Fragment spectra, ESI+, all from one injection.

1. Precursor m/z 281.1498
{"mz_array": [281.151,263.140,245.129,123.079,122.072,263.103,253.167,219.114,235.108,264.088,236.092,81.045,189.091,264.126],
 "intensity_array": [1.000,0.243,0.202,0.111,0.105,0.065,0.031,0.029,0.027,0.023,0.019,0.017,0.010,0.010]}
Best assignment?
Small ions: 122.072 C6H8N3+, 81.045 C4H5N2+. No formula scored well. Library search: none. Elutes at 110 s.

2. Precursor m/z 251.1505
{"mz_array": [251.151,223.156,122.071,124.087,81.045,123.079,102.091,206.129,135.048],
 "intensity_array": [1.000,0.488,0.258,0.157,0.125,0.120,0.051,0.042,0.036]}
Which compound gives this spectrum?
Small ions: 124.087 C6H10N3+, 122.071 C6H8N3+, 81.045 C4H5N2+. No formula scored well. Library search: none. Elutes at 102 s.

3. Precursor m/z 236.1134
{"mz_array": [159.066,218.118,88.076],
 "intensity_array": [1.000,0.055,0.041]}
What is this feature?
Small ions: 159.066 C7H11O4+. No formula scored well. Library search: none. Elutes at 94 s.

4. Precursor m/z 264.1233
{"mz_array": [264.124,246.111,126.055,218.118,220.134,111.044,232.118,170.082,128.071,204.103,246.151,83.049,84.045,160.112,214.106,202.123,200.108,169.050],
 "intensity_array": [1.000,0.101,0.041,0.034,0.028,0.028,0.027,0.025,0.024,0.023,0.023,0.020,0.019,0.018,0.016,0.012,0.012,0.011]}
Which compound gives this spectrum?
Small ions: 170.082 C8H12NO3+, 126.055 C6H8NO2+, 111.044 C6H7O2+. No formula scored well. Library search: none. Elutes at 105 s.

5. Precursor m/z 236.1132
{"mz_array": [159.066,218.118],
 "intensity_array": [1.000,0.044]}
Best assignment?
Small ions: 159.066 C7H11O4+. No formula scored well. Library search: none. Elutes at 105 s.

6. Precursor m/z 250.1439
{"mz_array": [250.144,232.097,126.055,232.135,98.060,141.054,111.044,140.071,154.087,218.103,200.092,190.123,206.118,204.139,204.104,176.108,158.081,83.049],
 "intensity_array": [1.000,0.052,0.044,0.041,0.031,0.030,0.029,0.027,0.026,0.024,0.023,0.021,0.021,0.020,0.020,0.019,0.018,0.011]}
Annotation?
Small ions: 126.055 C6H8NO2+, 111.044 C6H7O2+, 98.060 C5H8NO+. No formula scored well. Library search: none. Elutes at 110 s.

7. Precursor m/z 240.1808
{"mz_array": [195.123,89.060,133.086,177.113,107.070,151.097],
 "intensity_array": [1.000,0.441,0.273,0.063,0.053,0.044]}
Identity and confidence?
Small ions: 107.070 C4H11O3+. No formula scored well. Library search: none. Elutes at 102 s.

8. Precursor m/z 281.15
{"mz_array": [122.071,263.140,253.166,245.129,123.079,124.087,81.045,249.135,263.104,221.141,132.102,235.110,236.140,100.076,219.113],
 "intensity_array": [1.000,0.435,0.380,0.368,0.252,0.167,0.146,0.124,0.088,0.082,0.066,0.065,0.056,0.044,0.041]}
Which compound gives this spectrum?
Small ions: 124.087 C6H10N3+, 122.071 C6H8N3+, 81.045 C4H5N2+. No formula scored well. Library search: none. Elutes at 104 s.

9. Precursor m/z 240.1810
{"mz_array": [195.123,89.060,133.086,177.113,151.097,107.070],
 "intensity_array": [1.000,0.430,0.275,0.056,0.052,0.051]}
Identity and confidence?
Small ions: 151.097 C6H15O4+, 107.070 C4H11O3+. No formula scored well. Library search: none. Elutes at 96 s.

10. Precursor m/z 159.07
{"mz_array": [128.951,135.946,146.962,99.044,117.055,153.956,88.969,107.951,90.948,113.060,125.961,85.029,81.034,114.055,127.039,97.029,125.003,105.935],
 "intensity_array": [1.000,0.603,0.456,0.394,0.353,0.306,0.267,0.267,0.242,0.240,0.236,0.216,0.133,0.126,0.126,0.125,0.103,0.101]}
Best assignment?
Reads as inorganic or metal-containing ion. A better scan would help confirm this. Confidence 0.78. Elutes at 107 s.

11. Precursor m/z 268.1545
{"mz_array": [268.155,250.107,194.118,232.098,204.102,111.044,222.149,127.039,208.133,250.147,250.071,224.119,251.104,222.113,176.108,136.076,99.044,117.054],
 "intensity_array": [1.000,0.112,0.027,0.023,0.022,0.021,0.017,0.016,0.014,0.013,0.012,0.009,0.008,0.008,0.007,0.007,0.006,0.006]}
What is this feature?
Small ions: 136.076 C8H10NO+, 127.039 C6H7O3+, 111.044 C6H7O2+. No formula scored well. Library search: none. Elutes at 104 s.

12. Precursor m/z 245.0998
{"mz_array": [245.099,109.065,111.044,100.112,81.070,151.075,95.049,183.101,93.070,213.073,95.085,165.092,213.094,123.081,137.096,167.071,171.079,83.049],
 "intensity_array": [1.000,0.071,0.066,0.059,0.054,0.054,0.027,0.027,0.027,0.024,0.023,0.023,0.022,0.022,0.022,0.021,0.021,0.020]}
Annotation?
Small ions: 109.065 C7H9O+, 95.049 C6H7O+, 81.070 C6H9+. No formula scored well. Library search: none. Elutes at 101 s.

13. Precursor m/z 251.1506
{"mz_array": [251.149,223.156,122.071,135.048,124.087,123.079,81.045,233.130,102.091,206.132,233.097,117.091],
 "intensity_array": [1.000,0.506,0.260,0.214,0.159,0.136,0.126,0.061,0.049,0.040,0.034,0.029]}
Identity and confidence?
Small ions: 124.087 C6H10N3+, 122.071 C6H8N3+, 81.045 C4H5N2+. No formula scored well. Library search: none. Elutes at 108 s.

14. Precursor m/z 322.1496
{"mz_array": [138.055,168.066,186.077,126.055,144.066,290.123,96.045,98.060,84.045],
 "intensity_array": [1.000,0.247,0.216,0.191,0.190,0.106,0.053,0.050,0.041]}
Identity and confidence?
Small ions: 144.066 C6H10NO3+, 126.055 C6H8NO2+, 96.045 C5H6NO+. No formula scored well. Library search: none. Elutes at 110 s.

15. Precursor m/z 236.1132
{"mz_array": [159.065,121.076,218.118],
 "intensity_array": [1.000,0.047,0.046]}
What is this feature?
Small ions: 159.065 C7H11O4+. No formula scored well. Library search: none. Elutes at 99 s.

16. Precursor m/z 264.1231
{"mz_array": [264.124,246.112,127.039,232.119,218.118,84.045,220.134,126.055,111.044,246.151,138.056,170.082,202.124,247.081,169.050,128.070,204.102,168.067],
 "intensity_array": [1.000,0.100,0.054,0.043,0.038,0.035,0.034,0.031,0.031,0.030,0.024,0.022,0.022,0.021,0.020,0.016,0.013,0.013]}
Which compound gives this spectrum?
Small ions: 127.039 C6H7O3+, 126.055 C6H8NO2+, 84.045 C4H6NO+. Often a marker: 84.045 (glutamate or glutamine fragment); isomers are possible. No formula scored well. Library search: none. Elutes at 99 s.

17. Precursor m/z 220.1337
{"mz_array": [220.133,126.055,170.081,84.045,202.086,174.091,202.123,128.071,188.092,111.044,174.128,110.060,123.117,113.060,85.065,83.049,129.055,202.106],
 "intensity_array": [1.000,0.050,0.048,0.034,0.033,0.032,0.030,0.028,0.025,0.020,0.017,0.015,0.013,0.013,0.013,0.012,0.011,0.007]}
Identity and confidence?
Small ions: 128.071 C6H10NO2+, 126.055 C6H8NO2+, 84.045 C4H6NO+. Often a marker: 84.045 (glutamate or glutamine fragment); isomers are possible. No formula scored well. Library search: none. Elutes at 113 s.

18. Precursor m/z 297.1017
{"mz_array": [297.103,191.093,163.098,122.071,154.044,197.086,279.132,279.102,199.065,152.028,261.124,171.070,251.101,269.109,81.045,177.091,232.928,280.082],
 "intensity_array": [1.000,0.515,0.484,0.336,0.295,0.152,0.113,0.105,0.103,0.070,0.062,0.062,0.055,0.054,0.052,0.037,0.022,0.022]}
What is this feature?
Small ions: 163.098 C8H11N4+, 122.071 C6H8N3+, 81.045 C4H5N2+. No formula scored well. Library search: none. Elutes at 96 s.

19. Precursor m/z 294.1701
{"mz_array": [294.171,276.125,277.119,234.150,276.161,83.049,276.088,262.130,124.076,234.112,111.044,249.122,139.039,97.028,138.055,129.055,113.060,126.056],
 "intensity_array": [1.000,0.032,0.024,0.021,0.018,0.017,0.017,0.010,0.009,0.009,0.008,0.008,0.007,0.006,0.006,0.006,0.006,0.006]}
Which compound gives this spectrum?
Small ions: 124.076 C7H10NO+, 111.044 C6H7O2+, 83.049 C5H7O+. No formula scored well. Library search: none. Elutes at 111 s.

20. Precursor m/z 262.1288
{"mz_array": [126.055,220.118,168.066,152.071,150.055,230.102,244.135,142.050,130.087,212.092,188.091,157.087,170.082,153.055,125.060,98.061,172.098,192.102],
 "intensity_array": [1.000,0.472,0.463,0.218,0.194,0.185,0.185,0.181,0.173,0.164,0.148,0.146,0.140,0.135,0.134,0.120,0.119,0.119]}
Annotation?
Small ions: 142.050 C6H8NO3+, 130.087 C6H12NO2+, 126.055 C6H8NO2+. No formula scored well. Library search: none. Elutes at 112 s.

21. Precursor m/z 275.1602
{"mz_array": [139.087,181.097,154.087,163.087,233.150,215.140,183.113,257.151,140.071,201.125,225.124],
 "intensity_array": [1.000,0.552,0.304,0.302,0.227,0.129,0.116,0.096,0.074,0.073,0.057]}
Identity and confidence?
Small ions: 154.087 C8H12NO2+, 140.071 C7H10NO2+, 139.087 C7H11N2O+. No formula scored well. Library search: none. Elutes at 103 s.

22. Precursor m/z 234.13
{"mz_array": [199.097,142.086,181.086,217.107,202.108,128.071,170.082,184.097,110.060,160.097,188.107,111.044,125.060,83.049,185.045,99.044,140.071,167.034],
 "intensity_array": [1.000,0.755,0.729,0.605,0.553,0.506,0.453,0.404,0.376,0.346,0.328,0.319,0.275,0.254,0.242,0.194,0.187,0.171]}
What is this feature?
No formula scored well. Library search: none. Elutes at 112 s.

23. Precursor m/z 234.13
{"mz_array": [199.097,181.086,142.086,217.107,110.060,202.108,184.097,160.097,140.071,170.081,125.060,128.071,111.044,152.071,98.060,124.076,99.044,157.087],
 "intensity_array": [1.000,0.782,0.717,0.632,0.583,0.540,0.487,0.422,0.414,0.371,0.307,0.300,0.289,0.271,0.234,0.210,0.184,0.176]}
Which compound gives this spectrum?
No formula scored well. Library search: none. Elutes at 105 s.

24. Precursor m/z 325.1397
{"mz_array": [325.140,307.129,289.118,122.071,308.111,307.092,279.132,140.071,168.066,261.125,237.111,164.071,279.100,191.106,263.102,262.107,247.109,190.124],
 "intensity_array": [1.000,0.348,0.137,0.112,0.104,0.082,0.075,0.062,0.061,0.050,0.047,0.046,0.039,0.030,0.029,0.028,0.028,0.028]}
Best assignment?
Small ions: 168.066 C8H10NO3+, 140.071 C7H10NO2+, 122.071 C6H8N3+. No formula scored well. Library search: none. Elutes at 108 s.

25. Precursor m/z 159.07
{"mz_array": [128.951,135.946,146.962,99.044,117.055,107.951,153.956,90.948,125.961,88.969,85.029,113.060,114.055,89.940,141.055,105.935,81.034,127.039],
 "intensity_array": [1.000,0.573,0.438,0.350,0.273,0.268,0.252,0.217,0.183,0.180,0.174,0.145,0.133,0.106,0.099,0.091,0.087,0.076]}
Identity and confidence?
Reads as inorganic or metal-containing ion. A better scan would help confirm this. Confidence 0.78. Elutes at 96 s.

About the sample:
Source given for the study: environmental samples
Mass spectrometer: Q Exactive
Setting: coral reef, Moorea
Extract: solid-phase extraction (PPL)
Material: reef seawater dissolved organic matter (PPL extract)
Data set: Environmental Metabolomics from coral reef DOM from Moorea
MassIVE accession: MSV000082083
